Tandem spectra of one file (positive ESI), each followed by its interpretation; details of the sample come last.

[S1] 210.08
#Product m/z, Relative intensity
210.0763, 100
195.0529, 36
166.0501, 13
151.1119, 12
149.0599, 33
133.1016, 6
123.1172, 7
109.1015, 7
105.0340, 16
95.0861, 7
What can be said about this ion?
Small ions: 133.1016 C10H13+, 95.0861 C7H11+. Eluted at 33.8 min.

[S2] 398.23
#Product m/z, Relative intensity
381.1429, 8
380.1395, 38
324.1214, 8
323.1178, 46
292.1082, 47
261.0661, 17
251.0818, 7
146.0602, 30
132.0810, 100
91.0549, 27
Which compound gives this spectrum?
Small ions: 132.0810 C9H10N+, 91.0549 C7H7+. Commonly read as 91.0549 (benzyl or tropylium), though other structures fit. Eluted at 33.8 min.

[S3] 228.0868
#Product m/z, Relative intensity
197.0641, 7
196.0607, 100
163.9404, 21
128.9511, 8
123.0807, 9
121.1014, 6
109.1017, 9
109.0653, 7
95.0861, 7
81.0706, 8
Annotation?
Small ions: 123.0807 C8H11O+, 109.0653 C7H9O+, 95.0861 C7H11+. Eluted at 33.8 min.

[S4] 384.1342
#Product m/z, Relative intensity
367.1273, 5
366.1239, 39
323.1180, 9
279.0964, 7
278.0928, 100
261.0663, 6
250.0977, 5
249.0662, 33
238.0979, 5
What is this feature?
No confident match or formula. Eluted at 33.8 min.

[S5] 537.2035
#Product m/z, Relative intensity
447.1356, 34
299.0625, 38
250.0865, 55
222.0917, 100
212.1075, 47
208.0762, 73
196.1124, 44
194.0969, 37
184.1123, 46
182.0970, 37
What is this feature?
Unknown. Eluted at 33.9 min.

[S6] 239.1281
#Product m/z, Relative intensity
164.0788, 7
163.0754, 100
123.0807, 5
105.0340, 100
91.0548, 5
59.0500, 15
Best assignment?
Small ions: 123.0807 C8H11O+, 91.0548 C7H7+. Eluted at 34.2 min.

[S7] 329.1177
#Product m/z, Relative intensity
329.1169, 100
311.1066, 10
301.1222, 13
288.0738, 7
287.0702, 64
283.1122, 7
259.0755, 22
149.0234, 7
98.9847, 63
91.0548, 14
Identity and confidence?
Small ions: 91.0548 C7H7+. Commonly read as 91.0548 (benzyl or tropylium), though other structures fit. Eluted at 34.5 min.

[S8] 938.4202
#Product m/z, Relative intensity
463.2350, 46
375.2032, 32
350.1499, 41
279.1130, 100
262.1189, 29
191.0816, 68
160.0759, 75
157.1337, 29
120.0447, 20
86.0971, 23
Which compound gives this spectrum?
Small ions: 157.1337 C8H17N2O+. Eluted at 35.4 min.

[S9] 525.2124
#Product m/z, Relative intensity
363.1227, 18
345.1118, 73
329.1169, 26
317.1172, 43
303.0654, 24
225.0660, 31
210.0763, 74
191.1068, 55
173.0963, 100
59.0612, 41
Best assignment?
Not annotated. Eluted at 35.9 min.

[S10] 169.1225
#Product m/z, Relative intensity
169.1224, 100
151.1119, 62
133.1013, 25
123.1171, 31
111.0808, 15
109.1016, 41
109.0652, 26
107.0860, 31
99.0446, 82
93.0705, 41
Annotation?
Small ions: 151.1119 C10H15O+, 123.1171 C9H15+, 111.0808 C7H11O+, 109.1016 C8H13+, 109.0652 C7H9O+, 107.0860 C8H11+, 99.0446 C5H7O2+, 93.0705 C7H9+. Eluted at 35.9 min.

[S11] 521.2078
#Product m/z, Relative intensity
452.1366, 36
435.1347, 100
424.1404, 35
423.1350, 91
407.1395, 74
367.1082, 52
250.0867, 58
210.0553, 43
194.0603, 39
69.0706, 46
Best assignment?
Unassigned. Eluted at 36.0 min.

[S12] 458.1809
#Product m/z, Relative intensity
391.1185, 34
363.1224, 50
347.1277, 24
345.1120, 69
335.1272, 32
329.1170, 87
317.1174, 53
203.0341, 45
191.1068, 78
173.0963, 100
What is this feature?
Reads as calcium adduct ion (CaC18H35O9Na+). Confidence 0.50. Eluted at 36.1 min.

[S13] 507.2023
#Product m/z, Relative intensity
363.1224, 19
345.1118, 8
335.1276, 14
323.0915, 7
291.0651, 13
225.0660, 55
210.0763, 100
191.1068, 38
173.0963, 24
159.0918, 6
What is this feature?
Small ions: 159.0918 C10H11N2+. Eluted at 36.1 min.

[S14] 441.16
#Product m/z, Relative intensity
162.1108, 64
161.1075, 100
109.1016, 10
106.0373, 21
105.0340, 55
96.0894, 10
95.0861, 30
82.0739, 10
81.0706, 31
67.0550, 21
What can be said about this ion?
Small ions: 161.1075 C10H13N2+, 109.1016 C8H13+, 95.0861 C7H11+. Eluted at 36.3 min.

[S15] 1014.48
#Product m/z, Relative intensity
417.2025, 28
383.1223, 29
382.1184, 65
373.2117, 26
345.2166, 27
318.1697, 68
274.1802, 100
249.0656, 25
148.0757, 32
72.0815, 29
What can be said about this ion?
Small ions: 148.0757 C9H10NO+. Eluted at 36.7 min.

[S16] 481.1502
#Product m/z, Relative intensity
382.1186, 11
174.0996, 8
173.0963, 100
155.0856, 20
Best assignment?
Small ions: 155.0856 C12H11+. Eluted at 37.1 min.

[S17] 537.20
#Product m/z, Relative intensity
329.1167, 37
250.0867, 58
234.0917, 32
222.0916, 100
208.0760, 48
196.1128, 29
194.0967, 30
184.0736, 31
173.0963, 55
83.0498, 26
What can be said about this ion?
No confident match or formula. Eluted at 37.5 min.

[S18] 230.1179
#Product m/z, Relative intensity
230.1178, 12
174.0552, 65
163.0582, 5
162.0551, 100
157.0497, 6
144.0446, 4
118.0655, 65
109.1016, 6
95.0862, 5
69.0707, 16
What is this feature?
Small ions: 118.0655 C8H8N+, 109.1016 C8H13+, 95.0862 C7H11+. Eluted at 37.5 min.

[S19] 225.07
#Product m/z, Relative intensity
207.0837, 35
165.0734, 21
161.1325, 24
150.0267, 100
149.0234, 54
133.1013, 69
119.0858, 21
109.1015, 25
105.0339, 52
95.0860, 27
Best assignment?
Small ions: 133.1013 C10H13+, 119.0858 C9H11+, 109.1015 C8H13+, 95.0860 C7H11+. Eluted at 37.5 min.

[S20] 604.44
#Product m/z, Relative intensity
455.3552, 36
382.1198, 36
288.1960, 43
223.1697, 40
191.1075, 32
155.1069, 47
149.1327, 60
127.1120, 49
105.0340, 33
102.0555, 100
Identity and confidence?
Small ions: 155.1069 C9H15O2+, 149.1327 C11H17+, 127.1120 C8H15O+, 102.0555 C4H8NO2+. Eluted at 37.6 min.

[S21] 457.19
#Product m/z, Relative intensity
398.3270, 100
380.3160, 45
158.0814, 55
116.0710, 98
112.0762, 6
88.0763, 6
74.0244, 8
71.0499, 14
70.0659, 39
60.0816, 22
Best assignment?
Small ions: 158.0814 C7H12NO3+, 116.0710 C5H10NO2+, 112.0762 C6H10NO+, 88.0763 C4H10NO+. Eluted at 37.6 min.

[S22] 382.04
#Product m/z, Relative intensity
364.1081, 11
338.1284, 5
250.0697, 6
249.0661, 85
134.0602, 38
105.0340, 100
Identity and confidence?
Unknown. Eluted at 37.6 min.

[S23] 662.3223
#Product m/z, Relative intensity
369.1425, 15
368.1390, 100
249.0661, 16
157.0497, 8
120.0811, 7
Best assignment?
Small ions: 157.0497 C7H9O4+, 120.0811 C8H10N+. Eluted at 38.3 min.

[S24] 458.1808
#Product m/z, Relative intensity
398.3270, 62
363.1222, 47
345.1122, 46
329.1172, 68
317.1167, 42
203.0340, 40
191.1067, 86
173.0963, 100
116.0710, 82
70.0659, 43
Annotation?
Small ions: 116.0710 C5H10NO2+. Eluted at 38.8 min.

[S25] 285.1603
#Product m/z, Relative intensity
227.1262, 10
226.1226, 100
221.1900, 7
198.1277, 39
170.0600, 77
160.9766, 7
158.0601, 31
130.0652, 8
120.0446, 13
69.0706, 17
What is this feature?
Small ions: 158.0601 C10H8NO+, 130.0652 C9H8N+. Eluted at 38.9 min.

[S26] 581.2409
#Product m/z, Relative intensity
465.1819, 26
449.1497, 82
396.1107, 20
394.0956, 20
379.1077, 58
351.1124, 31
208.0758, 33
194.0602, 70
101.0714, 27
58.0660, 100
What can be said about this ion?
Small ions: 101.0714 C4H9N2O+. Eluted at 38.9 min.

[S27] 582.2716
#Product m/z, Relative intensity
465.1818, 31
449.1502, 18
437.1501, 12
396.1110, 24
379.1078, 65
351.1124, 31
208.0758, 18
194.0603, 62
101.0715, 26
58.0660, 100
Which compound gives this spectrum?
Small ions: 101.0715 C4H9N2O+. Eluted at 39.0 min.

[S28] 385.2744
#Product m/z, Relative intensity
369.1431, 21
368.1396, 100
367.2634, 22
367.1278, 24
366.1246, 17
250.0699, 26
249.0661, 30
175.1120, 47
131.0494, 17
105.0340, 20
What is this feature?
No confident match or formula. Eluted at 39.0 min.

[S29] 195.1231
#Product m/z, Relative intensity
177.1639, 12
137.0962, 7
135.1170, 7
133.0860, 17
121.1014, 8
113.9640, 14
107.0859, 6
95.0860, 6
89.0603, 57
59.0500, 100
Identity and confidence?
Small ions: 133.0860 C6H13O3+, 89.0603 C4H9O2+. Commonly read as 133.0860 (polyethylene glycol unit), 89.0603 (polyethylene glycol unit), though other structures fit. Eluted at 39.2 min.

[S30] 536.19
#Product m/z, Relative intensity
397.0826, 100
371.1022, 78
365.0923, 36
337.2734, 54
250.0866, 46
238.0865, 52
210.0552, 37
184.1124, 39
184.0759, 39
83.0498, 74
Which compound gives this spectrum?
Unassigned. Eluted at 39.4 min.

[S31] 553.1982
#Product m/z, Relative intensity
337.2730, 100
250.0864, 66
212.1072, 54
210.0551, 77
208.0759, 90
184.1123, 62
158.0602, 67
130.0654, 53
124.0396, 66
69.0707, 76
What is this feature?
Small ions: 130.0654 C9H8N+, 124.0396 C6H6NO2+. Commonly read as 130.0654 (indole methylene), though other structures fit. Eluted at 39.5 min.

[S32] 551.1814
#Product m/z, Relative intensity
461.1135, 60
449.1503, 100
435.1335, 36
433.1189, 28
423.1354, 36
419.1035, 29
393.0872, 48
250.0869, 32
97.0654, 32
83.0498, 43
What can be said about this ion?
Small ions: 97.0654 C6H9O+. Eluted at 39.5 min.

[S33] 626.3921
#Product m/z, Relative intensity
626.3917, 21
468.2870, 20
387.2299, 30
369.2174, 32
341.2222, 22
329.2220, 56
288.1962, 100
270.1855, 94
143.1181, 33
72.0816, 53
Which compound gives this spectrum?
Small ions: 143.1181 C7H15N2O+. Eluted at 39.5 min.

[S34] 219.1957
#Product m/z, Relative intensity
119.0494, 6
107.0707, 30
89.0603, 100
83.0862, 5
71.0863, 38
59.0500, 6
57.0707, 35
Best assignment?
Small ions: 107.0707 C4H11O3+, 89.0603 C4H9O2+. Commonly read as 89.0603 (polyethylene glycol unit), though other structures fit. Eluted at 39.6 min.

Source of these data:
Organism or sample type: Aspergillus terreus
Mass spectrometer: Q Exactive
Dataset: FAC-MS A terreus
